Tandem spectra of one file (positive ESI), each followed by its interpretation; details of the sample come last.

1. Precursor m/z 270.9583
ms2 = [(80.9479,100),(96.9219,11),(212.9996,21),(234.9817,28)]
Likely inorganic or metal-containing ion. Estimated probability 0.80.

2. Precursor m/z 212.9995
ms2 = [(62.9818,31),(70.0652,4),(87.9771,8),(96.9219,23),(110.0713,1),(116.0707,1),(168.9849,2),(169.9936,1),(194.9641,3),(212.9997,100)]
Likely inorganic or metal-containing ion. Estimated probability 0.80.

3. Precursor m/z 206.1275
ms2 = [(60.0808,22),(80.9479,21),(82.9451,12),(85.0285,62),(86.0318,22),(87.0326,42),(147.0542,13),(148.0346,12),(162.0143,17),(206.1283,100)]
Neutral losses: C3H9N to 147.0542. By mass alone: 60.0808 C3H10N+.

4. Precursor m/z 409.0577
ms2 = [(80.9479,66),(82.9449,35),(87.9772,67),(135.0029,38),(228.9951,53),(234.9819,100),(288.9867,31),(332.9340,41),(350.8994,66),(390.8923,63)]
Likely inorganic or metal-containing ion. Estimated probability 0.65.

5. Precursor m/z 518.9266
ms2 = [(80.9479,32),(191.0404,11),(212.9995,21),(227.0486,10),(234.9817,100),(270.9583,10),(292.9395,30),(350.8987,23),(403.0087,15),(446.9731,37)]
Likely inorganic or metal-containing ion. Estimated probability 0.65.

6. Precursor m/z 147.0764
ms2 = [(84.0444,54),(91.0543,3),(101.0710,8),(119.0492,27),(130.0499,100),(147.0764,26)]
[M+H]+ of C5H10N2O3, probably Glutamine, NC(=O)CCC(N)C(=O)O. Class: Carboxylic acids and derivatives. Estimated probability 0.89.
Candidates for C5H10N2O3 [M+H]+, with the chance of each: Glutamine, NC(=O)CCC(N)C(=O)O, p=0.89; other, p=0.11
Peaks: 84.0444 = C4H6NO+ (loss of CH5NO2); 101.0710 = C4H9N2O+ (loss of CH2O2); 130.0499 = C5H8NO3+ (loss of NH3); 147.0764 = C5H11N2O3+ precursor

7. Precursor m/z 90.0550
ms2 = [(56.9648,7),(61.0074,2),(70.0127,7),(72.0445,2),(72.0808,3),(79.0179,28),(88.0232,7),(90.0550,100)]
Tentative composition C3H8NO2+. May be an in-source fragment.

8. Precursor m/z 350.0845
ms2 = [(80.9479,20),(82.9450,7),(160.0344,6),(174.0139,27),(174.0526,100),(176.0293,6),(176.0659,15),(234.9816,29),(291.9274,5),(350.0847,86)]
Tentatively Acetaminophen glucuronide, CC(=O)Nc1ccc(OC2OC(C(=O)O)C(O)C(O)C2O)cc1 or a related isomer (C14H17NO8, [M+Na]+). Class: Organooxygen compounds. Estimated probability 0.58.
Candidates for C14H17NO8 [M+Na]+, with the chance of each: Acetaminophen glucuronide, CC(=O)Nc1ccc(OC2OC(C(=O)O)C(O)C(O)C2O)cc1, p=0.58; other, p=0.42
Peaks: 174.0526 = C8H9NNaO2+ (loss of C6H8O6); 350.0847 = C14H17NNaO8+ precursor

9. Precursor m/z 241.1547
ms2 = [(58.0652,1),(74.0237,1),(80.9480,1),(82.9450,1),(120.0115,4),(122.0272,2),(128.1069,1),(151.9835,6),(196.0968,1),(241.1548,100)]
Neutral losses: C2H7N to 196.0968. By mass alone: 128.1069 C7H14NO+, 74.0237 C2H4NO2+, 58.0652 C3H8N+.

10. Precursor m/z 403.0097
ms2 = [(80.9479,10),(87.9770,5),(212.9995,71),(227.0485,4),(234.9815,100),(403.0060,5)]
Likely inorganic or metal-containing ion. Estimated probability 0.80.

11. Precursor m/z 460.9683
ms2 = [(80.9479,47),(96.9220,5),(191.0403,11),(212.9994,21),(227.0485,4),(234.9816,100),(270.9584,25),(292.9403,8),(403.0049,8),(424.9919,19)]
Likely inorganic or metal-containing ion. Estimated probability 0.80.

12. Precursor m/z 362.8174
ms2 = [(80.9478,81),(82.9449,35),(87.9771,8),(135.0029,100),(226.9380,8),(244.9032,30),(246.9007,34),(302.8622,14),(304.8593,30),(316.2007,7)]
Likely inorganic or metal-containing ion. Estimated probability 0.65.

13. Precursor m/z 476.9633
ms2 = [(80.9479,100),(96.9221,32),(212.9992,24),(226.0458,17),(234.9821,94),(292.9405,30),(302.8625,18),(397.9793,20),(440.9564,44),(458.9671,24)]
Likely inorganic or metal-containing ion. Estimated probability 0.65.

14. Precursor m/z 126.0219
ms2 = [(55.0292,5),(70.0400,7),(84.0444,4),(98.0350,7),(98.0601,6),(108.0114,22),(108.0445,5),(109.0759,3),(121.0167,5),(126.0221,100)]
Neutral losses: H2O to 108.0114.

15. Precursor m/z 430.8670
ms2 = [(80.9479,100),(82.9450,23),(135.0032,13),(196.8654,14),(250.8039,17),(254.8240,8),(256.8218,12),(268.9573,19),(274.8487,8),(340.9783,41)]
Likely inorganic or metal-containing ion. Estimated probability 0.65.

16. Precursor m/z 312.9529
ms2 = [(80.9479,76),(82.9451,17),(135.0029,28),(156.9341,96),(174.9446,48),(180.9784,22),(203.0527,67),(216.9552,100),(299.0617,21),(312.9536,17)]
Likely inorganic or metal-containing ion. Estimated probability 0.80.

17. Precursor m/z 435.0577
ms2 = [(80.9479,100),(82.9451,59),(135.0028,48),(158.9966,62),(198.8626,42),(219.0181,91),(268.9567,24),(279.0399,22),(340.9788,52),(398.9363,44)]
Likely inorganic or metal-containing ion. Estimated probability 0.65.

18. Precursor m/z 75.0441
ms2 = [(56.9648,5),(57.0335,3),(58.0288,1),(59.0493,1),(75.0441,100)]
Ion C3H7O2+, likely [M+H]+ of C3H6O2; structure open.

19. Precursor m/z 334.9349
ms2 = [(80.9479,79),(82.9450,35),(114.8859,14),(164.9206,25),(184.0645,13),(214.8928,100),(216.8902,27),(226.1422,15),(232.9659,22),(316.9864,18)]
Likely inorganic or metal-containing ion. Estimated probability 0.65.

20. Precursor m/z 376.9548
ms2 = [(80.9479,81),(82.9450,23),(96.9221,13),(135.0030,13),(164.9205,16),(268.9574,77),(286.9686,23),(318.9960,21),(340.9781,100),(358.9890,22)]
Likely inorganic or metal-containing ion. Estimated probability 0.65.

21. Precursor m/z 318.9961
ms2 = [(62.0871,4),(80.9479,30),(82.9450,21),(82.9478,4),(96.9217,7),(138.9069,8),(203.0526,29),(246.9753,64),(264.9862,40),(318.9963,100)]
Likely inorganic or metal-containing ion. Estimated probability 0.65.

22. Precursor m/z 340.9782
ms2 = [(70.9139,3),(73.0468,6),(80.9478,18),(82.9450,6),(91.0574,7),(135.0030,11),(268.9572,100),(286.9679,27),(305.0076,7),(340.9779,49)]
Likely inorganic or metal-containing ion. Estimated probability 0.65.

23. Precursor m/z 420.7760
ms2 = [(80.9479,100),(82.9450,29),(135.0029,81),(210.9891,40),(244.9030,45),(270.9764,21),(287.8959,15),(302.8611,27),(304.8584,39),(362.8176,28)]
Likely inorganic or metal-containing ion. Estimated probability 0.65.

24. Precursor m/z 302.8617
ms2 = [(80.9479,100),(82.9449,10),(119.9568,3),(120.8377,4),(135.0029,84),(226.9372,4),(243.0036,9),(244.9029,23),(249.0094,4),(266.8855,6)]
Likely inorganic or metal-containing ion. Estimated probability 0.65.

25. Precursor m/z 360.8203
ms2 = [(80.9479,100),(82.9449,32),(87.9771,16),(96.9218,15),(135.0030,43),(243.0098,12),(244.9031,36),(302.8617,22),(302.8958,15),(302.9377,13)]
Likely inorganic or metal-containing ion. Estimated probability 0.65.

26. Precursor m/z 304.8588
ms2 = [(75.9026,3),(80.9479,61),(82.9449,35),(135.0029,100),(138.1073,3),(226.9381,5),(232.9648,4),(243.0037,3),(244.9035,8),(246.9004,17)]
Likely inorganic or metal-containing ion. Estimated probability 0.65.

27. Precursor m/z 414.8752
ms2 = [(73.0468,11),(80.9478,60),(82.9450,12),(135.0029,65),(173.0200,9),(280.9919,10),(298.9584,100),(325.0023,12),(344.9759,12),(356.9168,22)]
Likely inorganic or metal-containing ion. Estimated probability 0.65.

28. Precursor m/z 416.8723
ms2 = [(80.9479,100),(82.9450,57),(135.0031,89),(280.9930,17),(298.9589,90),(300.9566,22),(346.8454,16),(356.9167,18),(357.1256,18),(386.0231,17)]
Likely inorganic or metal-containing ion. Estimated probability 0.65.

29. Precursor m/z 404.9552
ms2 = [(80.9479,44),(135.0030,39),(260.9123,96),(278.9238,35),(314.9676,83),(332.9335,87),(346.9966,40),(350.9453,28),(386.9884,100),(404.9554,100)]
Likely inorganic or metal-containing ion. Estimated probability 0.65.

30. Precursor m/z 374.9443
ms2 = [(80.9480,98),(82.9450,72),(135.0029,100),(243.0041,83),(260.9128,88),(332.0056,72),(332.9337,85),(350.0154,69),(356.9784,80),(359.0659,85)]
Neutral losses: C2H2O to 332.9337.

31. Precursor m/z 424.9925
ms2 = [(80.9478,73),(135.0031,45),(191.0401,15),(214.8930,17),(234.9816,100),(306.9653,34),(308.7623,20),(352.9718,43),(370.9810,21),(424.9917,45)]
Likely inorganic or metal-containing ion. Estimated probability 0.65.

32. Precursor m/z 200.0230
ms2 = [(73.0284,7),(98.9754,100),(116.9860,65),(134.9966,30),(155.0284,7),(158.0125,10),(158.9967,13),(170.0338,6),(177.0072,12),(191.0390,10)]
Probably not a sample metabolite as such: calcium adduct ion, CaC6H10NO4+. Estimated probability 0.93.

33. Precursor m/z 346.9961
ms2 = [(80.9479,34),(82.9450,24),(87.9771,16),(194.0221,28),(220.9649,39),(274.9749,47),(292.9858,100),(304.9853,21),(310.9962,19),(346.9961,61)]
Likely inorganic or metal-containing ion. Estimated probability 0.65.

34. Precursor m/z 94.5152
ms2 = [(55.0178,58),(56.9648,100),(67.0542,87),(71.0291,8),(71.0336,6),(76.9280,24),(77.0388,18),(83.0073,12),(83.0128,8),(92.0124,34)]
Unknown.
